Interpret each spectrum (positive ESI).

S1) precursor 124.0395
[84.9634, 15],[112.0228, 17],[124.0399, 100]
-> Composition C6H6NO2+; not identified further. This scan alone may not settle the call. Retention 6.3 min.

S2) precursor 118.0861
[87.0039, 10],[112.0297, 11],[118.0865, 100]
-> Tentative composition C5H12NO2+. This scan alone may not settle the call. Retention 6.1 min.

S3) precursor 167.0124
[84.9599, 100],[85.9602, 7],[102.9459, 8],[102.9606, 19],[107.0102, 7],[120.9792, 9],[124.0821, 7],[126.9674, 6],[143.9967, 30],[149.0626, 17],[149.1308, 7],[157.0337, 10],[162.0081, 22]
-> Reads as inorganic or metal-containing ion. (p = 0.80). Retention 6.2 min.

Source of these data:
Instrument: maXis
Study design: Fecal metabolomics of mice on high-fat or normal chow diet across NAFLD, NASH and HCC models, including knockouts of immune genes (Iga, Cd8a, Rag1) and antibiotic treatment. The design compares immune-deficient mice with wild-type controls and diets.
Run type: blank
Method: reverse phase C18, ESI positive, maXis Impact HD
Study: Steatohepatitis progresses to cancer via immunosuppression of HCC directed CD8+ T cells
Tags: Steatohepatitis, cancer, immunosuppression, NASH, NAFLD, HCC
